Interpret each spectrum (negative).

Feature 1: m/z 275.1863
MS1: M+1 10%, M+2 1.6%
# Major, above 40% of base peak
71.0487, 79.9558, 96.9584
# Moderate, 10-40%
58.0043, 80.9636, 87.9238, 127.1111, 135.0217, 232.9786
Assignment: The ion is C14H27O5-. A better scan would help confirm this. Some main peaks are unassigned, so the spectrum may be mixed. Retention 3.7 min. Collision energy 60.

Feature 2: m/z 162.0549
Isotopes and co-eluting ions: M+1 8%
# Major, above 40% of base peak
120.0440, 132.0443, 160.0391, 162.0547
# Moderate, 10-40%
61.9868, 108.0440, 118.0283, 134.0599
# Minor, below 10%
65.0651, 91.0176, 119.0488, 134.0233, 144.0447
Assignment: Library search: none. Formula: undetermined. Losses from the precursor: CO to 134.0599, C2H4 to 134.0233, CH2O to 132.0443, C2H2O to 120.0440. Retention 3.7 min. Collision energy 60.

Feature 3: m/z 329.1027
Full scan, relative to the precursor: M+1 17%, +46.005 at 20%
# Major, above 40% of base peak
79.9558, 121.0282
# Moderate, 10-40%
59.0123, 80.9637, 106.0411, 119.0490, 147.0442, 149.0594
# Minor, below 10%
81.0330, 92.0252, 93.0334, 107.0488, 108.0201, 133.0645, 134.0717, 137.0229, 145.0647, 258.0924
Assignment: Likely formula C18H18O6 ([M-H]-, ion C18H17O6-). Retention 3.7 min. Collision energy 60.

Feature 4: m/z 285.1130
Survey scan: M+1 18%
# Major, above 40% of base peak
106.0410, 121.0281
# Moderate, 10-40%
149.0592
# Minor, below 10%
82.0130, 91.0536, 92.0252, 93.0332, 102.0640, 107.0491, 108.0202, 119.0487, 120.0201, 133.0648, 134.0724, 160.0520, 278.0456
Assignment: Best ion formula, uncertain: C17H17O4-. Retention 3.8 min. Collision energy 60.

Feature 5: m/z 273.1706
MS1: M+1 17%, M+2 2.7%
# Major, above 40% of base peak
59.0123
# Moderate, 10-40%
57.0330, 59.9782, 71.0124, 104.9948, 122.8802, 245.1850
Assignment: Best ion formula, uncertain: C14H25O5-. Some main peaks are unassigned, so the spectrum may be mixed. Retention 3.8 min. Collision energy 60.

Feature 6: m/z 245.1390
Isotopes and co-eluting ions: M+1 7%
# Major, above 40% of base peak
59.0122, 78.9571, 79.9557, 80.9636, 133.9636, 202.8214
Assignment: Best ion formula, uncertain: C12H21O5-. A better scan would help confirm this. Some main peaks are unassigned, so the spectrum may be mixed. Retention 3.8 min. Collision energy 60.

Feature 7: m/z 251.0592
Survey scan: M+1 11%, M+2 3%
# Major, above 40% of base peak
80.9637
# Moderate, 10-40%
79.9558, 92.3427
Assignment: The ion is C9H15O6S-. A better scan would help confirm this. Some main peaks are unassigned, so the spectrum may be mixed. Retention 3.8 min. Collision energy 60.

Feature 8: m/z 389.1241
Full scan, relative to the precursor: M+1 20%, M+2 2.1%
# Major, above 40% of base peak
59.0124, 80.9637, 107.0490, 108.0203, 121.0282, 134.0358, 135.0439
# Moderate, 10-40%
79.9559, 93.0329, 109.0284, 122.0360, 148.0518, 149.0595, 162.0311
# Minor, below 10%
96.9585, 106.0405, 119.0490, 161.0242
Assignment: Best ion formula, uncertain: C20H21O8-. Another ion of the same compound would help confirm this. Retention 3.8 min. Collision energy 60.

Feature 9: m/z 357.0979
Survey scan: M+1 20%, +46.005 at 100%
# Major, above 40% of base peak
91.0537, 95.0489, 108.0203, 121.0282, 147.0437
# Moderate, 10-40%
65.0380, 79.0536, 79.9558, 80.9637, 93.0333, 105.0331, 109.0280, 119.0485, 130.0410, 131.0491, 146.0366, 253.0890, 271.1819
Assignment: Best ion formula, uncertain: C19H17O7-. Retention 3.8 min. Collision energy 60.

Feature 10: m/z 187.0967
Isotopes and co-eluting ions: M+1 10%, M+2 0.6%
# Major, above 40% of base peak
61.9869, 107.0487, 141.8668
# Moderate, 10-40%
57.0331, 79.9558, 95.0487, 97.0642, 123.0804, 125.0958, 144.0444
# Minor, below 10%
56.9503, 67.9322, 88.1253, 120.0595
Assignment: Best ion formula, uncertain: C9H15O4-. Some main peaks are unassigned, so the spectrum may be mixed. Retention 3.8 min. Collision energy 60.

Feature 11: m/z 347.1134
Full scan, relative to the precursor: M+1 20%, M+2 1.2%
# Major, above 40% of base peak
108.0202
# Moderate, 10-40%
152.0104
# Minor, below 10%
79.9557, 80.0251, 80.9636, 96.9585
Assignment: Best ion formula, uncertain: C18H19O7-. Retention 3.9 min. Collision energy 60.

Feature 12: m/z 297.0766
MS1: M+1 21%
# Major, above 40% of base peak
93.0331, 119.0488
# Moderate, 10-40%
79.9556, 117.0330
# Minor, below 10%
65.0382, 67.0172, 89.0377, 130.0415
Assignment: Best ion formula, uncertain: C17H13O5-. Another ion of the same compound would help confirm this. Retention 3.9 min. Collision energy 60.

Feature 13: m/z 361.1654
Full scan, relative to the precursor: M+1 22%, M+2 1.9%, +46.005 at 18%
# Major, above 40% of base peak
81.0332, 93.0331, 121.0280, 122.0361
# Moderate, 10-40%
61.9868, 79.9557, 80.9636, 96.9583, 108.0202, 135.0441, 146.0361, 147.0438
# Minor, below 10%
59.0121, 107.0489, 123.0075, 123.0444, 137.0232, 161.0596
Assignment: The ion is C20H25O6-. Retention 3.9 min. Collision energy 60.

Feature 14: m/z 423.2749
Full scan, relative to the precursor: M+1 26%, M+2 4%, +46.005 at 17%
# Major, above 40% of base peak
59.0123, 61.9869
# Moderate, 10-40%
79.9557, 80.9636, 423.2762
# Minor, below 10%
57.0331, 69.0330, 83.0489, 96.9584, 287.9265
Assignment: Best ion formula, uncertain: C24H39O6-. A better scan would help confirm this. Some main peaks are unassigned, so the spectrum may be mixed. Retention 4.0 min. Collision energy 60.

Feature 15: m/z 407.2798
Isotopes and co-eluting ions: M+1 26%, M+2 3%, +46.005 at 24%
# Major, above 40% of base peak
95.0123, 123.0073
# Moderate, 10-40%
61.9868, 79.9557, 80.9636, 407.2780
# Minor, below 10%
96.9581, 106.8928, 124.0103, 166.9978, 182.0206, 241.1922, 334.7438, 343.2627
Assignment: Best ion formula, uncertain: C24H39O5-. A better scan would help confirm this. Some main peaks are unassigned, so the spectrum may be mixed. Retention 4.0 min. Collision energy 60.

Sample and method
Organism: Rattus norvegicus
Mass spectrometer: Thermo Q Exactive Orbitrap
Run details: time: 2 weeks; dose: 0.315 g/kg body weight; health: CCl4-induced liver fibrosis; material: feces; treatment: Rhododendron molle extract; chromatography: Reversed phase; ACQUITY UPLC HSS T3 (100 x 2.1mm, 1.8um)
Title: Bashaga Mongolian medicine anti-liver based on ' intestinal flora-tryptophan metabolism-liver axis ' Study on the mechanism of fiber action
